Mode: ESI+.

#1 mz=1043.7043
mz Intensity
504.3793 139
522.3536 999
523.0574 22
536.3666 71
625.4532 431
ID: The ion is C52H105N2O14P2+. A better scan would help confirm this. Some main peaks are unassigned, so the spectrum may be mixed. Retention 470 s.

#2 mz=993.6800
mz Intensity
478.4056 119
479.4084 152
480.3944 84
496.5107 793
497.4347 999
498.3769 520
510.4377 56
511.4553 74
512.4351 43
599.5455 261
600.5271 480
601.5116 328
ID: Ion formula probably C48H101N2O14P2+. The selected precursor is its M+2 isotope peak. (p = 0.83). Retention 455 s.

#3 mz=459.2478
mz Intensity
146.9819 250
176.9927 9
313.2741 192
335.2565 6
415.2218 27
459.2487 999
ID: [M+Na]+ of C21H41O7P; a weak lead is C=COP(=O)(O)OCC(O)COC(=O)CCCCCCCCCCCCCCC or something close to it. (p = 0.51). Retention 458 s.
Ranked candidates for C21H41O7P [M+Na]+: C=COP(=O)(O)OCC(O)COC(=O)CCCCCCCCCCCCCCC: 0.25; CCCCCCCCCCCCCCCC(=O)OCC(O)COP1(=O)OCCO1 (in silico): 0.10; none of these: 0.65
Annotated peaks: 146.9819 C2H5NaO4P+; 313.2741 C19H37O3+; 415.2218 C19H37NaO6P+ (loss of C2H4O); 459.2487 precursor

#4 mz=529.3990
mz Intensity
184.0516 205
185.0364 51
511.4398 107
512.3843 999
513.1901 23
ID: Ion formula probably C32H53N2O4+. A better scan would help confirm this. Some main peaks are unassigned, so the spectrum may be mixed. Retention 474 s.

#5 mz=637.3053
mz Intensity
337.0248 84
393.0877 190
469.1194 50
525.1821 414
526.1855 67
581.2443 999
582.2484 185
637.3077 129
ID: Ion formula probably C33H51O8P2+. (p = 0.58). Retention 474 s.
Ranked candidates for C33H50O8P2 [M+H]+: CC(C)(C)c1ccc(OP2(=O)OCC3(CO2)COP(=O)(Oc2ccc(C(C)(C)C)cc2C(C)(C)C)OC3)c(C(C)(C)C)c1: 0.47; none of these: 0.53
Annotated peaks: 393.0877 C15H23O8P2+; 469.1194 C21H27O8P2+; 525.1821 C25H35O8P2+; 581.2443 C29H43O8P2+ (loss of C4H8); 637.3077 precursor

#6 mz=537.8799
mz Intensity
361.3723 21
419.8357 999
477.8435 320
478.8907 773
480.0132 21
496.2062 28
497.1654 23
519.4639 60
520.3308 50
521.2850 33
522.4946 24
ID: Reads as inorganic or metal-containing ion. (p = 0.65). Retention 453 s.

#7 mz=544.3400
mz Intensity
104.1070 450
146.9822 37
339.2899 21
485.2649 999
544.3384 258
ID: Likely the lipid LPC 18:1 (C26H52NO7P, [M+Na]+). Another ion of the same compound would help confirm this. (p = 0.85). Retention 468 s.
Annotated peaks: 104.1070 C5H14NO+; 485.2649 C23H43NaO7P+ (loss of C3H9N); 544.3384 precursor

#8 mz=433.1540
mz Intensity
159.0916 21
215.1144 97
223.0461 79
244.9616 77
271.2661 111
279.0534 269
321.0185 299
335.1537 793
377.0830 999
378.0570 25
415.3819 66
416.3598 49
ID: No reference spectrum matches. Ranked ion formulas (unconfirmed): C20H25N4O5S+ (score 0.17, explains 44%). Retention 461 s.

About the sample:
MS platform: LTQ Velos ETD
Study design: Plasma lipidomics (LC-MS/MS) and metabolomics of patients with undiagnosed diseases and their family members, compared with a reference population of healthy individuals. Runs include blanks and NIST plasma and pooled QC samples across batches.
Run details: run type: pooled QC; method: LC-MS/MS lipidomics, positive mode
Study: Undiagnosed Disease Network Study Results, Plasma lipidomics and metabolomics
